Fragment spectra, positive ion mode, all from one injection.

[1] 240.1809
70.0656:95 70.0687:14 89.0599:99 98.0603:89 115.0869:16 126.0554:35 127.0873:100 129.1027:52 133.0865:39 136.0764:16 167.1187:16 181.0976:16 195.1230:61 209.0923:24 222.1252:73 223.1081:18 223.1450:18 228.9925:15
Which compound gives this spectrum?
Losses from the precursor: C2H7N to 195.1230. By mass alone: 167.1187 C9H15N2O+, 129.1027 C6H13N2O+, 127.0873 C6H11N2O+, 115.0869 C5H11N2O+. It comes off at 0.6 min.

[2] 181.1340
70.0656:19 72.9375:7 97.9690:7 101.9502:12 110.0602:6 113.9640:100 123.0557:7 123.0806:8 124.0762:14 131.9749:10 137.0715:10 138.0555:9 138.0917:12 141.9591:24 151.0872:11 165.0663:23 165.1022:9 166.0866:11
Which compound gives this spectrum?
Composition C10H17N2O+; not identified further. This scan alone may not settle the call. Much of the strong signal is not assigned to this ion. It comes off at 0.6 min.

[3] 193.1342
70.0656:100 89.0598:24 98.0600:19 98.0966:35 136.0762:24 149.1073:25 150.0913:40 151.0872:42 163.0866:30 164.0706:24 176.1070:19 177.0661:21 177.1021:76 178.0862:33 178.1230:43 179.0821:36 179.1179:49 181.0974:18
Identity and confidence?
Tentative composition C11H17N2O+. It comes off at 0.7 min.
Peaks: 70.0656 = C4H8N+; 98.0600 = C5H8NO+; 98.0966 = C6H12N+; 136.0762 = C8H10NO+; 149.1073 = C9H13N2+; 150.0913 = C9H12NO+; 151.0872 = C8H11N2O+; 163.0866 = C9H11N2O+; 176.1070 = C11H14NO+; 177.1021 = C10H13N2O+; 179.1179 = C10H15N2O+

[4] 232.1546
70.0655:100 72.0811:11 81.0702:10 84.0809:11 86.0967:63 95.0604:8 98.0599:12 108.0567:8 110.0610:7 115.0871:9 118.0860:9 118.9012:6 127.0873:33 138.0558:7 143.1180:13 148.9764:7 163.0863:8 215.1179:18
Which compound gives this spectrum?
Losses from the precursor: C6H10O4 to 86.0967. By mass alone: 98.0599 C5H8NO+, 95.0604 C5H7N2+, 86.0967 C5H12N+, 84.0809 C5H10N+, 81.0702 C6H9+, 72.0811 C4H10N+, 70.0655 C4H8N+. Commonly read as 86.0967 (leucine or isoleucine immonium), 70.0655 (proline immonium), though other structures fit. It comes off at 0.7 min.

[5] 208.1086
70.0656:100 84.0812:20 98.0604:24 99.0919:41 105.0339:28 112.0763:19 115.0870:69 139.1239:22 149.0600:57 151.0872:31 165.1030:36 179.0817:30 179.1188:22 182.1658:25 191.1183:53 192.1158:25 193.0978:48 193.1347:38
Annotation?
Composition C10H14N3O2+; not identified further. This scan alone may not settle the call. It comes off at 0.7 min.
Peaks: 70.0656 = C4H8N+; 84.0812 = C5H10N+; 98.0604 = C5H8NO+; 99.0919 = C5H11N2+; 105.0339 = C7H5O+; 112.0763 = C6H10NO+; 115.0870 = C5H11N2O+; 149.0600 = C9H9O2+; 151.0872 = C8H11N2O+; 165.1030 = C9H13N2O+; 179.0817 = C9H11N2O2+

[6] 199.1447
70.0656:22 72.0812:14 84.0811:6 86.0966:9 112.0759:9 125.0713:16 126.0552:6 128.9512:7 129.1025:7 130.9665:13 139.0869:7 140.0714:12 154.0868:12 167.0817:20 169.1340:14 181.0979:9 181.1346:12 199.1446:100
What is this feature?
C10H19N2O2+; most likely C10H18N2O2 as [M+H]+. No structure assigned. It comes off at 0.9 min.
Peaks: 70.0656 = C4H8N+; 72.0812 = C4H10N+; 84.0811 = C5H10N+; 86.0966 = C5H12N+; 112.0759 = C6H10NO+; 125.0713 = C6H9N2O+; 126.0552 = C6H8NO2+; 129.1025 = C6H13N2O+; 139.0869 = C7H11N2O+; 140.0714 = C7H10NO2+; 154.0868 = C8H12NO2+; 169.1340 = C9H17N2O+; 181.1346 = C10H17N2O+; 199.1446 = C10H19N2O2+ precursor

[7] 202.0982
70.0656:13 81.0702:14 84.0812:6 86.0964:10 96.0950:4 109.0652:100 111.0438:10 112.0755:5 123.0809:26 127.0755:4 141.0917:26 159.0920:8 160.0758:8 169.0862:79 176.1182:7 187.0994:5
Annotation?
Tentative composition C11H12N3O+. May be an in-source fragment. It comes off at 0.9 min.
Peaks: 70.0656 = C4H8N+; 81.0702 = C6H9+; 109.0652 = C7H9O+; 111.0438 = C4H5N3O+•; 159.0920 = C10H11N2+; 160.0758 = C10H10NO+

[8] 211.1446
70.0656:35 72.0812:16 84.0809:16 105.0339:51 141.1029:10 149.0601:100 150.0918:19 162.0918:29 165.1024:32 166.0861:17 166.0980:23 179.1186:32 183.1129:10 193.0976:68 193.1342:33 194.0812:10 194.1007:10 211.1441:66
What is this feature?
Composition C11H19N2O2+; not identified further. It comes off at 1.0 min.
Peaks: 70.0656 = C4H8N+; 72.0812 = C4H10N+; 84.0809 = C5H10N+; 105.0339 = C7H5O+; 141.1029 = C7H13N2O+; 150.0918 = C9H12NO+; 162.0918 = C10H12NO+; 165.1024 = C9H13N2O+; 166.0861 = C9H12NO2+; 179.1186 = C10H15N2O+; 183.1129 = C9H15N2O2+; 193.1342 = C11H17N2O+; 211.1441 = C11H19N2O2+ precursor

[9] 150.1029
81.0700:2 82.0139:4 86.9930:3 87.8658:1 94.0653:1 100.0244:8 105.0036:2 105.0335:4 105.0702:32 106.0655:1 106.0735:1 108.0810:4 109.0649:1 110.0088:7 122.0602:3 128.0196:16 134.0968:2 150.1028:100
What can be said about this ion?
C8H12N3+; most likely C8H11N3 as [M+H]+. No structure assigned. It comes off at 1.2 min.

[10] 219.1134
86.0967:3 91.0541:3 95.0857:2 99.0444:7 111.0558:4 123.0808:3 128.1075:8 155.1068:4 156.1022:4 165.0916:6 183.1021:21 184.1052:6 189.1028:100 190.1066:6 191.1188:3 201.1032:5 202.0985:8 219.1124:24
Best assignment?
C12H15N2O2+; most likely C12H14N2O2 as [M+H]+. No structure assigned. It comes off at 1.6 min.
Peaks: 99.0444 = C5H7O2+; 111.0558 = C5H7N2O+; 165.0916 = C10H13O2+; 189.1028 = C11H13N2O+; 201.1032 = C12H13N2O+; 219.1124 = C12H15N2O2+ precursor

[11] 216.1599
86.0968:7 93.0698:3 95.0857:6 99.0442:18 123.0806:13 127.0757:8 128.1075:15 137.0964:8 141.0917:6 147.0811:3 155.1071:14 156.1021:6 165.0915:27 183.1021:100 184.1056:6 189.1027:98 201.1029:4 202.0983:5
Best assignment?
Tentative composition C11H22NO3+. Much of the strong signal is not assigned to this ion. It comes off at 1.6 min.

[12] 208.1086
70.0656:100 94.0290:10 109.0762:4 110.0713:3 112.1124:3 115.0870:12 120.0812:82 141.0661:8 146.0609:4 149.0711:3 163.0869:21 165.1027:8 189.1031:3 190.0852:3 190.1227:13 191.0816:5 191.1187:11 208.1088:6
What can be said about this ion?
C10H14N3O2+; most likely C10H13N3O2 as [M+H]+. No structure assigned. It comes off at 1.6 min.
Peaks: 70.0656 = C4H8N+; 94.0290 = C5H4NO+; 115.0870 = C5H11N2O+; 120.0812 = C8H10N+; 141.0661 = C6H9N2O2+; 163.0869 = C9H11N2O+; 165.1027 = C9H13N2O+; 191.0816 = C10H11N2O2+; 208.1088 = C10H14N3O2+ precursor

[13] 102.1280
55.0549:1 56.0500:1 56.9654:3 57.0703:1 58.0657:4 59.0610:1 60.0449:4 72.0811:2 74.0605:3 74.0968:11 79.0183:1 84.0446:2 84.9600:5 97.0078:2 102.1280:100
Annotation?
Likely Triethylamine, CCN(CC)CC (C6H15N, [M+H]+). It comes off at 1.7 min.

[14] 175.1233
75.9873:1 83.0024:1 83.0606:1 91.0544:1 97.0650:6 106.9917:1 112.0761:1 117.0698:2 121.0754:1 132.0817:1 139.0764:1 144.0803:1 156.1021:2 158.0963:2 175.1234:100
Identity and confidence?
C11H15N2+; most likely C11H14N2 as [M+H]+. No structure assigned. It comes off at 1.7 min.

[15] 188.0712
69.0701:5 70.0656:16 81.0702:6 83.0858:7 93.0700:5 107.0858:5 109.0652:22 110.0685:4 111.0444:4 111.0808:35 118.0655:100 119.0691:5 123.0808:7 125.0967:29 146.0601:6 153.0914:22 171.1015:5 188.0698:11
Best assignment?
Composition C11H10NO2+; not identified further. It comes off at 1.8 min.

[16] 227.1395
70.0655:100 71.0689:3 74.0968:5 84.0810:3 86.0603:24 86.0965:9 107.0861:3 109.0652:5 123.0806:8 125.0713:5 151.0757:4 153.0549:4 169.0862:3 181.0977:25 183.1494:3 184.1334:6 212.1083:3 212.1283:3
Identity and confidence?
C11H19N2O3+; most likely C11H18N2O3 as [M+H]+. No structure assigned. It comes off at 2.0 min.
Peaks: 70.0655 = C4H8N+; 74.0968 = C4H12N+; 86.0603 = C4H8NO+; 86.0965 = C5H12N+; 109.0652 = C7H9O+; 125.0713 = C6H9N2O+; 151.0757 = C9H11O2+; 181.0977 = C9H13N2O2+; 184.1334 = C10H18NO2+

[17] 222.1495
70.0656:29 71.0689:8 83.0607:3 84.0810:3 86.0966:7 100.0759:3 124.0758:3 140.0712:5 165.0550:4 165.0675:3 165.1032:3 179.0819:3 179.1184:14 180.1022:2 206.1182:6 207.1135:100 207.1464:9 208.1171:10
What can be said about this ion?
Composition C13H20NO2+; not identified further. This scan alone may not settle the call. Much of the strong signal is not assigned to this ion. It comes off at 2.0 min.

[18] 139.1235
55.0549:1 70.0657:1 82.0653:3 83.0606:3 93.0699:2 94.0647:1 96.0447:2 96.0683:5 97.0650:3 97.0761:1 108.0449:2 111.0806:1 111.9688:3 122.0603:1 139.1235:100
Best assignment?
C8H15N2+; most likely C8H14N2 as [M+H]+. No structure assigned. It comes off at 2.0 min.
Peaks: 55.0549 = C4H7+; 70.0657 = C4H8N+; 82.0653 = C5H8N+; 83.0606 = C4H7N2+; 93.0699 = C7H9+; 94.0647 = C6H8N+; 97.0761 = C5H9N2+; 139.1235 = C8H15N2+ precursor

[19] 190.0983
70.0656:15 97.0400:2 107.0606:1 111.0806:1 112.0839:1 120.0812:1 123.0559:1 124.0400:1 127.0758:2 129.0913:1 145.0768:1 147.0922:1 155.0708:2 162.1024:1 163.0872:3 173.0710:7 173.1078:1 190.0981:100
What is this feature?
Tentative composition C10H12N3O+. It comes off at 2.0 min.
Peaks: 70.0656 = C4H8N+; 97.0400 = C4H5N2O+; 107.0606 = C6H7N2+; 120.0812 = C8H10N+; 123.0559 = C6H7N2O+; 145.0768 = C9H9N2+; 147.0922 = C9H11N2+; 162.1024 = C9H12N3+; 163.0872 = C9H11N2O+; 173.0710 = C10H9N2O+; 190.0981 = C10H12N3O+ precursor

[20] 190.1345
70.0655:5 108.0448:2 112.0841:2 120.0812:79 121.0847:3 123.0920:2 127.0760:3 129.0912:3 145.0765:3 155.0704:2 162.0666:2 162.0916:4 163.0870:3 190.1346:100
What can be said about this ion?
C11H16N3+; most likely C11H15N3 as [M+H]+. No structure assigned. This scan alone may not settle the call. It comes off at 2.2 min.
Peaks: 70.0655 = C4H8N+; 120.0812 = C8H10N+; 190.1346 = C11H16N3+ precursor

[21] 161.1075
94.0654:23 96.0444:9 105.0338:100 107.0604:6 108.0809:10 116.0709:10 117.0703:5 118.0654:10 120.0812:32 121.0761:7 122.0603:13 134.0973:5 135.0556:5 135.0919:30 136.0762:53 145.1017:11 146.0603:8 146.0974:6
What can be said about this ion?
Tentative composition C10H13N2+. This scan alone may not settle the call. Much of the strong signal is not assigned to this ion. It comes off at 2.3 min.

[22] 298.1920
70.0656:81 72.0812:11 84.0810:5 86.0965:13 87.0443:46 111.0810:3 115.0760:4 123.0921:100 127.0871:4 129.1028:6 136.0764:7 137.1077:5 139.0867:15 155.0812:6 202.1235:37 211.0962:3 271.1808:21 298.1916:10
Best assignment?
Tentative composition C18H24N3O+. It comes off at 2.4 min.
Peaks: 70.0656 = C4H8N+; 72.0812 = C4H10N+; 84.0810 = C5H10N+; 86.0965 = C5H12N+; 129.1028 = C6H13N2O+; 136.0764 = C8H10NO+; 137.1077 = C8H13N2+; 139.0867 = C7H11N2O+; 202.1235 = C13H16NO+; 271.1808 = C17H23N2O+; 298.1916 = C18H24N3O+ precursor

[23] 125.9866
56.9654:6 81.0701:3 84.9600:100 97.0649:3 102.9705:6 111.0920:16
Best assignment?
Probably not a sample metabolite as such: calcium adduct ion, CaC3H4NO2+. It comes off at 2.5 min.

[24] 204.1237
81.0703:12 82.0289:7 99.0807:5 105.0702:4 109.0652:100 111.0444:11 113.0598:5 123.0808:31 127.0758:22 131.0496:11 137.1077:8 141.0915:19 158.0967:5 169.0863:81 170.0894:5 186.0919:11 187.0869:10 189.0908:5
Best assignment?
Candidate ion formulas, none certain: C9H18NO4+ 0.64. Assuming C9H18NO4+: assigned ions: 169.0863 C9H13O3+, 141.0915 C8H13O2+, 127.0758 C7H11O2+, 113.0598 C6H9O2+, 111.0444 C6H7O2+, 109.0652 C7H9O+, 105.0702 C8H9+, 99.0807 C6H11O+, 82.0289 C4H4NO+, 81.0703 C6H9+. Losses from the precursor: H2O + NH3 to 169.0863. It comes off at 2.6 min.

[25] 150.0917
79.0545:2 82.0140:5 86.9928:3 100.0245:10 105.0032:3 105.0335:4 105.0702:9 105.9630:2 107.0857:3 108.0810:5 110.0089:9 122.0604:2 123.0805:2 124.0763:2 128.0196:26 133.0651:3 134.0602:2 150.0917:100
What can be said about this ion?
Composition C9H12NO+; not identified further. It comes off at 2.7 min.

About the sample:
Source: Homo sapiens
Mass spectrometer: Q Exactive
Treatment: peroxymonosulfate bleaching
Method: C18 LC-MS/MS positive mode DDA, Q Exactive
Material: tooth crown (enamel and dentin)
Project: phase 3 300 human teeth samples
Keywords: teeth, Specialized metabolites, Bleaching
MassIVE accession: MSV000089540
